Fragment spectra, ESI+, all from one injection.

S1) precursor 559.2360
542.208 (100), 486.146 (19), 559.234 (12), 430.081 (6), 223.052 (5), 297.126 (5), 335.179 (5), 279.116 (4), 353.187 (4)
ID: Losses from the precursor: NH3 to 542.208. Formula candidates: C34H31N4O4+ (score 0.51, explains 89%). Under C34H31N4O4+: assigned ions: 542.208 C34H28N3O4+, 486.146 C30H20N3O4+, 335.179 C26H23+, 297.126 C17H17N2O3+. Observed at 91 s.

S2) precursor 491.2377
435.172 (100) "C19H33O7P2+", 229.003 (48) "C5H11O6P2+", 183.041 (22), 491.236 (15) "precursor", 165.034 (14), 379.113 (14), 117.011 (6), 147.023 (3)
ID: Best ion formula, uncertain: C23H41O7P2+. Class: Benzene and substituted derivatives. (p = 0.59). Observed at 107 s.

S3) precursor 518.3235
518.324 (100) "precursor", 459.249 (40) "C21H41NaO7P+", 313.274 (17) "C19H37O3+", 146.982 (14) "C2H5NaO4P+"
ID: Tentatively the lipid LPC 16:0 (C24H50NO7P, [M+Na]+). (p = 0.64). Observed at 90 s.

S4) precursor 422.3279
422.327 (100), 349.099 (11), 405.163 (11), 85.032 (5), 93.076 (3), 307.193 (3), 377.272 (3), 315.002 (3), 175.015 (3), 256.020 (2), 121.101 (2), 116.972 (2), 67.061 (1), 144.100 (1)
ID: Losses from the precursor: C2H7N to 377.272. By mass alone: 121.101 C9H13+. Observed at 64 s.

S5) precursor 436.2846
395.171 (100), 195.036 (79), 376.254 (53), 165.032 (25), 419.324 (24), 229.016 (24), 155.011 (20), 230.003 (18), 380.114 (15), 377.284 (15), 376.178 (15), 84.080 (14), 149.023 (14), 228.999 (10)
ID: Best ion formula, uncertain: C21H43NO6P+. This ion alone may not settle the call. Observed at 105 s.

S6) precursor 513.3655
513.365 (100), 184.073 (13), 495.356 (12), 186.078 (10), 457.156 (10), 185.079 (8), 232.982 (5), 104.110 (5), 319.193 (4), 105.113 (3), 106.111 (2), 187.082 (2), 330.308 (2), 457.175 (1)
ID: Losses from the precursor: H2O to 495.356. Observed at 120 s.

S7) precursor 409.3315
409.331 (100) "precursor", 165.092 (18) "C10H13O2+", 151.076 (17) "C9H11O2+", 177.091 (16) "C11H13O2+", 191.106 (10), 293.213 (8) "C18H29O3+", 373.311 (8) "C25H41O2+", 279.196 (8) "C17H27O3+", 179.107 (8) "C11H15O2+", 321.246 (8), 163.077 (8), 57.076 (8), 307.226 (7), 265.178 (7)
ID: Best ion formula, uncertain: C25H45O4+. A better scan would help confirm this. (p = 0.74). Observed at 118 s.

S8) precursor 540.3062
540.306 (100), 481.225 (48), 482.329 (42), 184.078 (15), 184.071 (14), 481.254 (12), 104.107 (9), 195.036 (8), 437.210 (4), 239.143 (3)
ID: Best ion formula, uncertain: C26H48NNaO7P+. This ion alone may not settle the call. Observed at 72 s.

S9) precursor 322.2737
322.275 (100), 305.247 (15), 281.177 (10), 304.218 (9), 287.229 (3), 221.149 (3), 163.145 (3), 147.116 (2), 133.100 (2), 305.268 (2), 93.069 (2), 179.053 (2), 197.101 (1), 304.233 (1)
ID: Best ion formula, uncertain: C20H36NO2+. Observed at 113 s.

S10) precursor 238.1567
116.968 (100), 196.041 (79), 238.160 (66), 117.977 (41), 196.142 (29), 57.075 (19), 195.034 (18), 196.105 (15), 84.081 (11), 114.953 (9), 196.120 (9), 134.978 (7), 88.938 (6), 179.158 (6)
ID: By mass alone: 84.081 C5H10N+. Observed at 67 s.

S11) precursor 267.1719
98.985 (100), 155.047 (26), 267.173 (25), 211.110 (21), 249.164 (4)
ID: Losses from the precursor: C4H8 to 211.110. Formula candidates: C14H28KO2+ (score 0.09, explains 66%). Observed at 70 s.

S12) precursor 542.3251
542.326 (100) "precursor", 184.073 (27), 524.308 (15), 104.109 (5), 482.163 (4), 86.097 (2) "C5H12N+", 258.110 (2), 124.999 (1)
ID: Best ion formula, uncertain: C26H50NNaO7P+. A better scan would help confirm this. (p = 0.63). Observed at 64 s.

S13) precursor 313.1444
149.023 (100) "C8H5O3+", 91.056 (82), 205.086 (28) "C12H13O3+", 313.140 (23), 239.070 (11) "C15H11O3+", 118.085 (7), 205.113 (5), 121.029 (4) "C7H5O2+", 119.090 (4), 118.091 (4), 212.127 (4), 170.115 (3)
ID: [M+H]+ of C19H20O4; probably Benzyl butyl phthalate, CCCCOC(=O)c1ccccc1C(=O)OCc1ccccc1 or a near isomer. Class: Benzene and substituted derivatives. A better scan would help confirm this. (p = 0.80). Observed at 68 s.
Structure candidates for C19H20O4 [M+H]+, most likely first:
Benzyl butyl phthalate, CCCCOC(=O)c1ccccc1C(=O)OCc1ccccc1 80%
none of these 20%

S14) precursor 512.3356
512.336 (100) "precursor", 184.073 (30) "C5H15NO4P+", 104.108 (7) "C5H14NO+", 494.320 (7), 454.003 (4), 86.096 (2)
ID: Tentatively the lipid LPC 16:0;O (C24H50NO8P, [M+H]+). (p = 0.98). Observed at 73 s.

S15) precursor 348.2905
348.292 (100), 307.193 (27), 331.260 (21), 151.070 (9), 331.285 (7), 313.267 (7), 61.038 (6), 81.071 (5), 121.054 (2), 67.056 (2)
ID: Best ion formula, uncertain: C22H38NO2+. Observed at 128 s.

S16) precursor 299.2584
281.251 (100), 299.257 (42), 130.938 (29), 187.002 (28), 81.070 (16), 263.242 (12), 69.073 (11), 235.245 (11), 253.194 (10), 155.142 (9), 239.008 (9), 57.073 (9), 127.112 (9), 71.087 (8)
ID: Best ion formula, uncertain: C18H35O3+. A better scan would help confirm this. Observed at 65 s.

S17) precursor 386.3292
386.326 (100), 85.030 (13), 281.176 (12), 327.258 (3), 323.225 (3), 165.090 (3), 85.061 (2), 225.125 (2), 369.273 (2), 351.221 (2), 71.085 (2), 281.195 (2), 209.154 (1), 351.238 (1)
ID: Best ion formula, uncertain: C22H44NO4+. A better scan would help confirm this. Observed at 71 s.

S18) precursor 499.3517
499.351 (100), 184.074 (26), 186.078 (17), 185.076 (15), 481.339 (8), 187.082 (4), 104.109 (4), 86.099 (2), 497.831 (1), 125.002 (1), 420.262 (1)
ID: Losses from the precursor: H2O to 481.339. Formula candidates: C23H52N2O7P+ (score 0.40, explains 62%). Observed at 93 s.

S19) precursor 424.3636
407.339 (100) "C22H47O6+", 304.220 (36), 406.339 (16), 323.187 (15), 364.238 (11), 149.028 (10), 133.086 (10), 239.150 (7) "C10H23O6+", 89.062 (6), 230.247 (6), 303.221 (6), 322.236 (6), 364.277 (6), 57.076 (5)
ID: [M+NH4]+ of C22H46O6; probably Laureth-5, CCCCCCCCCCCCOCCOCCOCCOCCOCCO or a near isomer. Class: Organooxygen compounds. A better scan would help confirm this. (p = 0.72). Observed at 113 s.
Structure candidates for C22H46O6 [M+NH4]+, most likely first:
Laureth-5, CCCCCCCCCCCCOCCOCCOCCOCCOCCO 72%
CCCCCCCC(C)CCCOCCOCCOCCOCCOCCO 3%
CCCCCCCCCC(C)COCCOCCOCCOCCOCCO 3%
CCCCCCCCC(C)CCOCCOCCOCCOCCOCCO 3%
none of these 19%

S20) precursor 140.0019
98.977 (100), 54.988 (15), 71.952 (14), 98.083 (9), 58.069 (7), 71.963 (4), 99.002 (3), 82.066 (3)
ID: Likely inorganic or metal-containing ion. (p = 0.80). Observed at 70 s.

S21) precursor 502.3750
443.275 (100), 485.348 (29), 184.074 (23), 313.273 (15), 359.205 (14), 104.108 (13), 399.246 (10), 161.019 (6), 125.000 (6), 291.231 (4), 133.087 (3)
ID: Best ion formula, uncertain: C27H52NO7+. Observed at 97 s.

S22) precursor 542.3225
542.322 (100) "precursor", 483.251 (54) "C23H41NaO7P+", 104.108 (6) "C5H14NO+", 486.145 (4), 337.275 (3) "C21H37O3+", 146.982 (2) "C2H5NaO4P+", 223.053 (2), 430.083 (2)
ID: Ion C26H50NNaO7P+, likely [M+Na]+ of C26H50NO7P; structure open. Class: Glycerophospholipids. (p = 0.97). Observed at 86 s.

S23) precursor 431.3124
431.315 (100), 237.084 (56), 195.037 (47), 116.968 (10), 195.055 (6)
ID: Best ion formula, uncertain: C25H44NaO4+. This ion alone may not settle the call. Some main peaks are unassigned, so the spectrum may be mixed. Observed at 120 s.

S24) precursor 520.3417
520.341 (100) "precursor", 184.074 (66) "C5H15NO4P+", 502.330 (42) "C26H49NO6P+", 104.109 (20), 125.001 (7) "C2H6O4P+", 518.695 (6), 337.275 (5) "C21H37O3+", 86.099 (5), 258.110 (3) "C8H21NO6P+", 443.257 (3) "C23H40O6P+", 166.063 (3) "C5H13NO3P+"
ID: Tentatively the lipid LPC 18:2 (C26H50NO7P, [M+H]+). (p = 0.58). Observed at 83 s.

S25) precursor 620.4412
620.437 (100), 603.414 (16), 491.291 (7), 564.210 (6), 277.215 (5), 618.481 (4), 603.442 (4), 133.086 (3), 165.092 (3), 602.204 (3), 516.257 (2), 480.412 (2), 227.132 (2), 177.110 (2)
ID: Best ion formula, uncertain: C32H62NO10+. A better scan would help confirm this. Observed at 67 s.

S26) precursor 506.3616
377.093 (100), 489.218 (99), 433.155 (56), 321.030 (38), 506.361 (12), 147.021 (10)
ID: Best ion formula, uncertain: C26H53NO6P+. Some main peaks are unassigned, so the spectrum may be mixed. Observed at 126 s.

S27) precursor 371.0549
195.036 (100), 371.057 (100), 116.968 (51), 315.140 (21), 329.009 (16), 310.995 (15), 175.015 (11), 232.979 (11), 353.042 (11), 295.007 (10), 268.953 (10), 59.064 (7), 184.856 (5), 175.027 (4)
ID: Likely metal adduct ion. (p = 0.78). Observed at 63 s.

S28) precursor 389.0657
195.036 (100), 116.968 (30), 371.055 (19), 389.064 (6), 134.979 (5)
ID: The ion at 195.036 would be the monomer if this is a proton-bound dimer. Losses from the precursor: H2O to 371.055. Observed at 64 s.

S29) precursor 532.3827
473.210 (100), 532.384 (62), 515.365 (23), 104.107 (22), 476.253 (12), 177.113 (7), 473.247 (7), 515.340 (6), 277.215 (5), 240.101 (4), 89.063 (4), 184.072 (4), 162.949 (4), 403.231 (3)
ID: Best ion formula, uncertain: C28H54NO8+. A better scan would help confirm this. Observed at 71 s.

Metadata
Source given for the study: Homo sapiens/Rattus norvegicus
Run details: method: QTOF positive mode
Title: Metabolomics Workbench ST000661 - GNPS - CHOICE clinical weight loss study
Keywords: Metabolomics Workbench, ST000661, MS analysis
